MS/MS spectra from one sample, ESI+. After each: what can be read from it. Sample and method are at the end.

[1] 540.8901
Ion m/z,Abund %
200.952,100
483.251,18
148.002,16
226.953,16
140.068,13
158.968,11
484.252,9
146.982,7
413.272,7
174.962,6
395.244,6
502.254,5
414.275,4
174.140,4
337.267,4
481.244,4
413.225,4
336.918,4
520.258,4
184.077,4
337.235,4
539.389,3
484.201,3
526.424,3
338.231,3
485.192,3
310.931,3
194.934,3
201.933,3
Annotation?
Likely inorganic or metal-containing ion. This scan alone may not settle the call. RT = 12.3 min

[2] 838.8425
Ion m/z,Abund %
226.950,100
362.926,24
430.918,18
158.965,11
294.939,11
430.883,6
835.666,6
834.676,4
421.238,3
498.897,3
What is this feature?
Likely salt cluster ion: C12H8O20F6Na11+. RT = 11.3 min

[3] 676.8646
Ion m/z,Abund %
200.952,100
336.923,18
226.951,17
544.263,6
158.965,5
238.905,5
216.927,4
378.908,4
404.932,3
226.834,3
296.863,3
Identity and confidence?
Likely inorganic or metal-containing ion. RT = 12.3 min

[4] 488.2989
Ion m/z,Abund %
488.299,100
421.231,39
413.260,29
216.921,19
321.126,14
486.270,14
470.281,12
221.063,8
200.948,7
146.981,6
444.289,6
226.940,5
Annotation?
Tentative composition C26H43NNaO6+. This scan alone may not settle the call. RT = 11.5 min

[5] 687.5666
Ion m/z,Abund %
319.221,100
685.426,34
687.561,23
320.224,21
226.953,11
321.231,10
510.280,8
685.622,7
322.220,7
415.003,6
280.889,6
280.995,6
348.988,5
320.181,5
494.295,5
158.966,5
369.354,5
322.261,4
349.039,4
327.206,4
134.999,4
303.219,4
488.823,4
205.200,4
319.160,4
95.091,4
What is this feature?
Tentative composition C45H76NaO3+. This scan alone may not settle the call. RT = 12.0 min

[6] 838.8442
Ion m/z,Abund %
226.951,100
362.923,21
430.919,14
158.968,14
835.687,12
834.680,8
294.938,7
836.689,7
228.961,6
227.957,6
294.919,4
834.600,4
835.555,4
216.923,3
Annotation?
Likely salt cluster ion: C12H8O20F6Na11+. RT = 11.1 min

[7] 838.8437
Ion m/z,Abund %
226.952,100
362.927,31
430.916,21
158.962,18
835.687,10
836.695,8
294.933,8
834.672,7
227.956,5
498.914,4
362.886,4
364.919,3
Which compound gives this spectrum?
Likely salt cluster ion: C12H8O20F6Na11+. RT = 11.2 min

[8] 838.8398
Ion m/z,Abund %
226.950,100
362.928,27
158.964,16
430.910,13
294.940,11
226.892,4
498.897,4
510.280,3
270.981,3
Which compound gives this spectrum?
Likely salt cluster ion: C12H8O20F6Na11+. RT = 11.7 min

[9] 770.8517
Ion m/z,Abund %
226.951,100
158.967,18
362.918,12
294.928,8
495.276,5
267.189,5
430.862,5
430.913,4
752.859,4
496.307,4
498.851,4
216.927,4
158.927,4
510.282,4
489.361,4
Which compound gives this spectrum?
Likely salt cluster ion: C11H7O18F6Na10+. This scan alone may not settle the call. RT = 10.8 min

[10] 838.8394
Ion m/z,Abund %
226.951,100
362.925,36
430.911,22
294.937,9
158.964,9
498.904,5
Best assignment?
Likely salt cluster ion: C12H8O20F6Na11+. RT = 12.3 min

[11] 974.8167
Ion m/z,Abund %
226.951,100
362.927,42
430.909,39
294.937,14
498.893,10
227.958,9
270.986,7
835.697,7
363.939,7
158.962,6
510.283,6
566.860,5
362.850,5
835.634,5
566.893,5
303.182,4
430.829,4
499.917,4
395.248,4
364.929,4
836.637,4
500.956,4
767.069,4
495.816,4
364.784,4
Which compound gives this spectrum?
Tentative composition C63H108NO6+. This scan alone may not settle the call. Some main peaks are unassigned, so the spectrum may be mixed. RT = 11.3 min

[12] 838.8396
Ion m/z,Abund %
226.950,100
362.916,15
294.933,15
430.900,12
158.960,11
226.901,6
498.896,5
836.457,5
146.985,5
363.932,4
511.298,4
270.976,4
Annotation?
Likely salt cluster ion: C12H8O20F6Na11+. This scan alone may not settle the call. RT = 10.8 min

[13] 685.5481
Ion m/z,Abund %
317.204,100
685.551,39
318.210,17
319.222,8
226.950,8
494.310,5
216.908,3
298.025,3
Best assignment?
Tentative composition C45H74NaO3+. This scan alone may not settle the call. Some main peaks are unassigned, so the spectrum may be mixed. RT = 11.0 min

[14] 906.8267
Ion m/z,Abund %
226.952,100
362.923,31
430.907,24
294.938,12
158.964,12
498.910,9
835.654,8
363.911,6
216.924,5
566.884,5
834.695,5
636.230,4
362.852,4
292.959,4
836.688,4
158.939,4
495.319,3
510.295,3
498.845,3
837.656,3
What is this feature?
Likely salt cluster ion: C13H13O26Na14+. This scan alone may not settle the call. RT = 11.2 min

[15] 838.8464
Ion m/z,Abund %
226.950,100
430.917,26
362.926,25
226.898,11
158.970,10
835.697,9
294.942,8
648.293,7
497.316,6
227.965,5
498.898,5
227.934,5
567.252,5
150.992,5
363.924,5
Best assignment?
Likely salt cluster ion: C12H8O20F6Na11+. RT = 10.9 min

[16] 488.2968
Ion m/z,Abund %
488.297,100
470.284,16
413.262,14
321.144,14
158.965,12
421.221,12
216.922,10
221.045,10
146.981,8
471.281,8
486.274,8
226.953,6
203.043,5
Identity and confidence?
Tentatively glycocholic acid, CC(CCC(=O)NCC(=O)O)C1CCC2C3C(O)CC4CC(O)CCC4(C)C3CC(O)C12C or a related isomer (C26H43NO6, [M+Na]+). RT = 12.0 min

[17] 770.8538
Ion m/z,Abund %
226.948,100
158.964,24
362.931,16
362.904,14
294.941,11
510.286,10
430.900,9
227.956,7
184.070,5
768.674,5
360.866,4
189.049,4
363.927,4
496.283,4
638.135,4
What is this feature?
Likely salt cluster ion: C11H7O18F6Na10+. RT = 10.8 min

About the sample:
Source given for the study: animalia
MS platform: maXis
Preparation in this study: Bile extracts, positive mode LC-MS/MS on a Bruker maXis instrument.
Material: bile
Method: positive mode LC-MS/MS, maXis
Study: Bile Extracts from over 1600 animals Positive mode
